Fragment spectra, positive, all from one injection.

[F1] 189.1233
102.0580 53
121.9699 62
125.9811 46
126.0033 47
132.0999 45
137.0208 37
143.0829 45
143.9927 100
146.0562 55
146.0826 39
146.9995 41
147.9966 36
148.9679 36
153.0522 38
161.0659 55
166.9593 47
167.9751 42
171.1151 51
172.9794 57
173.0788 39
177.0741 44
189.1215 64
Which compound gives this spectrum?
Tentative composition C8H17N2O3+. This scan alone may not settle the call. Some main peaks are unassigned, so the spectrum may be mixed. Elutes at 0.8 min.

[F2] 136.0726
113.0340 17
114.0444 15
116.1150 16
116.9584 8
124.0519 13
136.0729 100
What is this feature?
Tentative composition C6H11NNaO+. This scan alone may not settle the call. Elutes at 1.7 min.

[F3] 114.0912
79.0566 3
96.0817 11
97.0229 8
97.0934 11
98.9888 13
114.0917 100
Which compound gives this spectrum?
The ion is C6H12NO+. Elutes at 0.9 min.

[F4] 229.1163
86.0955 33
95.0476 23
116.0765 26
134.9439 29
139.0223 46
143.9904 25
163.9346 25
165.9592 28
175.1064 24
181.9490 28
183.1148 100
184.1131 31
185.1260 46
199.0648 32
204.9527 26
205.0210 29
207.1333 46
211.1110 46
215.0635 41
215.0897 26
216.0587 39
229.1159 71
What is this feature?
Tentative composition C10H17N2O4+. This scan alone may not settle the call. Some main peaks are unassigned, so the spectrum may be mixed. Elutes at 1.9 min.

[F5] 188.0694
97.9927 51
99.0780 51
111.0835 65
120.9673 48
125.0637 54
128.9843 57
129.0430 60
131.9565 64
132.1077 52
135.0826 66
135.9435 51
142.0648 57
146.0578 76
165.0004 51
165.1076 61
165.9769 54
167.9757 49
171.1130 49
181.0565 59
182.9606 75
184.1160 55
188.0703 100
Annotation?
Tentative composition C11H10NO2+. This scan alone may not settle the call. Some main peaks are unassigned, so the spectrum may be mixed. Elutes at 0.9 min.

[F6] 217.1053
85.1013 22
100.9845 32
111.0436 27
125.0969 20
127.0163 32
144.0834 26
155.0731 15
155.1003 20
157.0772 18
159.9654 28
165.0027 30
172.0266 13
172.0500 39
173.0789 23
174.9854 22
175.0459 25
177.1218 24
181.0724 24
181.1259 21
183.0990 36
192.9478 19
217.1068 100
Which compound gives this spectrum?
Tentative composition C10H17O5+. The call may need more than this one scan. Some main peaks are unassigned, so the spectrum may be mixed. Elutes at 1.7 min.

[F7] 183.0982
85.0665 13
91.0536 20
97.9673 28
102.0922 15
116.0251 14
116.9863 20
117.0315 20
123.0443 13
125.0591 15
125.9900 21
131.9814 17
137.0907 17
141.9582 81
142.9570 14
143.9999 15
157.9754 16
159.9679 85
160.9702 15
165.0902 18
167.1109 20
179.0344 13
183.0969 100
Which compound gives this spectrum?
Tentative composition C6H11N6O+. The call may need more than this one scan. Some main peaks are unassigned, so the spectrum may be mixed. Elutes at 1.4 min.

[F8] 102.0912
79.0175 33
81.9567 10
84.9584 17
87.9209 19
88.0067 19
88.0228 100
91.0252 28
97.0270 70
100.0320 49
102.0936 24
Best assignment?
Tentative composition C5H12NO+. Some main peaks are unassigned, so the spectrum may be mixed. Elutes at 1.4 min.

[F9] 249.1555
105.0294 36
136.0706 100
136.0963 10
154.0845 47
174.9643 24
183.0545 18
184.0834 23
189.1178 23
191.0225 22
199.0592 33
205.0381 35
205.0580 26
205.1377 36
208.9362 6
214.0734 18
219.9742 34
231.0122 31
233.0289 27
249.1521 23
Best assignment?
Tentative composition C12H22N2NaO2+. This ion alone may not settle the call. Some main peaks are unassigned, so the spectrum may be mixed. Elutes at 1.7 min.

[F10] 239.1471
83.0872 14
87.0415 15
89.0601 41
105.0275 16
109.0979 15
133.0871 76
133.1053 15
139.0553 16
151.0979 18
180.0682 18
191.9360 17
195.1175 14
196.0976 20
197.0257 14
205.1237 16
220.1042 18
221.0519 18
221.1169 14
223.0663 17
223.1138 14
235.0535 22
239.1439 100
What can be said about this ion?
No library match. No formula scored well. Elutes at 2.1 min.

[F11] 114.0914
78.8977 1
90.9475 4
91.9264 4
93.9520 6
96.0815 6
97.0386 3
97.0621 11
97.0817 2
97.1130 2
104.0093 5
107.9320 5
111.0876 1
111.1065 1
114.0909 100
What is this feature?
Tentative composition C6H12NO+. Elutes at 2.0 min.

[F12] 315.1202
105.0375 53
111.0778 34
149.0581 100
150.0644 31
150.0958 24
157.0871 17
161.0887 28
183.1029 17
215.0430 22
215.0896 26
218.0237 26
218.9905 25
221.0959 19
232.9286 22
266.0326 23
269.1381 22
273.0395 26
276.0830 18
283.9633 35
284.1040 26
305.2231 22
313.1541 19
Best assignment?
Tentative composition C18H19O5+. This scan alone may not settle the call. Some main peaks are unassigned, so the spectrum may be mixed. Elutes at 1.5 min.

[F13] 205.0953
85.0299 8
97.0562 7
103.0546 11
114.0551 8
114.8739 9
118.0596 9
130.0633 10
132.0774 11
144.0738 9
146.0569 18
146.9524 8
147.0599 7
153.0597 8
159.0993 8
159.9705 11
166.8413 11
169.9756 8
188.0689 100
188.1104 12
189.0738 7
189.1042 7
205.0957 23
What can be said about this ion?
C11H13N2O2+; most likely C11H12N2O2 as [M+H]+. No structure assigned. This scan alone may not settle the call. (p = 0.80). Elutes at 1.0 min.
Candidates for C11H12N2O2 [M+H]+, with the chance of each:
- Tryptophan, NC(Cc1c[nH]c2ccccc12)C(=O)O: 0.26
- 2-(1H-indol-3-ylmethylamino)acetic acid, O=C(O)CNCc1c[nH]c2ccccc12: 0.03
- not listed: 0.71

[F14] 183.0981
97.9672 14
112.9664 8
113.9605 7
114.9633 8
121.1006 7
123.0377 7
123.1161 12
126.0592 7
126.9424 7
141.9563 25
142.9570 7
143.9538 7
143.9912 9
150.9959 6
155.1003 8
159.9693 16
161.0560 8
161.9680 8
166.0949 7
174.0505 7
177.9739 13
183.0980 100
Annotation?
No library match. No formula scored well. Elutes at 1.8 min.

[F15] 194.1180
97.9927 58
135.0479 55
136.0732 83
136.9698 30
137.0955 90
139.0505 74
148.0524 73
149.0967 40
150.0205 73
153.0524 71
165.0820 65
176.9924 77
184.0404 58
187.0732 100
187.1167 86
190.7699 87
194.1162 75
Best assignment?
Tentative composition C11H16NO2+. This scan alone may not settle the call. Some main peaks are unassigned, so the spectrum may be mixed. Elutes at 2.1 min.

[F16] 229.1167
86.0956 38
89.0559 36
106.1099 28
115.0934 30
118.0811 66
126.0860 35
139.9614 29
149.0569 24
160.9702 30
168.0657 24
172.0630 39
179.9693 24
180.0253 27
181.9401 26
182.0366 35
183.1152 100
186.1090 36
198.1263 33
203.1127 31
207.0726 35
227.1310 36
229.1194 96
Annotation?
Tentative composition C10H17N2O4+. This scan alone may not settle the call. Some main peaks are unassigned, so the spectrum may be mixed. Elutes at 1.3 min.

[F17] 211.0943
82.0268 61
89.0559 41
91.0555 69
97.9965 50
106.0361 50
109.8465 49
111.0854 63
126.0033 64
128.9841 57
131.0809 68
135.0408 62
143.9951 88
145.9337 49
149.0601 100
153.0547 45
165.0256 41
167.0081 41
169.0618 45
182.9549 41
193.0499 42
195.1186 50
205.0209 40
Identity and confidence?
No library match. No formula scored well. Small ions: 153.0547 C8H9O3+, 131.0809 C5H11N2O2+. Elutes at 1.1 min.

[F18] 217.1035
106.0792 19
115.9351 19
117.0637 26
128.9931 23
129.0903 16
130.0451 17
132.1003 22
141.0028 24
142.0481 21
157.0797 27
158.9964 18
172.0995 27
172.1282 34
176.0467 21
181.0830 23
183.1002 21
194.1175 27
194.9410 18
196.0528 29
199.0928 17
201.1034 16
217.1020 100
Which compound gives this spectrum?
Tentative composition C6H13N6O3+. Some main peaks are unassigned, so the spectrum may be mixed. Elutes at 0.8 min.

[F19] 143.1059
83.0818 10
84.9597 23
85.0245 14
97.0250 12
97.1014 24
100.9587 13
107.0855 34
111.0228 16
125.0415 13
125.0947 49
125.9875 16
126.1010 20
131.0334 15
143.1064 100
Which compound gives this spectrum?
Fragments: 125.0947 C8H13O+, 107.0855 C8H11+, 97.1014 C7H13+. C8H15O2+; most likely C8H14O2 as [M+H]+. No structure assigned. Elutes at 1.5 min.

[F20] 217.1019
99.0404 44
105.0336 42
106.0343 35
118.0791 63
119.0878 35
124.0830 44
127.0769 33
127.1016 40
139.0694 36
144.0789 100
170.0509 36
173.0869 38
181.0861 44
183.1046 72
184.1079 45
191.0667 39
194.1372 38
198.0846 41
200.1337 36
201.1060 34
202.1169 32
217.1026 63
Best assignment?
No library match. No formula scored well. Elutes at 2.1 min.

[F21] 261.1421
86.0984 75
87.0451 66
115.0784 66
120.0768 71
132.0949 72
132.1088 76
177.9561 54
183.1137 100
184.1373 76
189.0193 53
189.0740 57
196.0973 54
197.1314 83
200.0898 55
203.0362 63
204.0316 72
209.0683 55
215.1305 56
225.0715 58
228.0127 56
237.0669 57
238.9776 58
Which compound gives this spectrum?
Tentative composition C11H21N2O5+. The call may need more than this one scan. Some main peaks are unassigned, so the spectrum may be mixed. Elutes at 0.9 min.

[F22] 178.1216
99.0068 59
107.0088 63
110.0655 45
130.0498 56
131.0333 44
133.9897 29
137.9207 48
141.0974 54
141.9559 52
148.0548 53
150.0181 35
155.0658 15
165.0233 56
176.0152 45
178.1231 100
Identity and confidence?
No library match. No formula scored well. Elutes at 2.1 min.

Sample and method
Sample origin: Homo sapiens
Mass spectrometer: maXis
Extract: ethanol-water (1:1)
Clinical group: healthy
Method: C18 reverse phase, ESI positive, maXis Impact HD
Material: skin swab, palm
Project: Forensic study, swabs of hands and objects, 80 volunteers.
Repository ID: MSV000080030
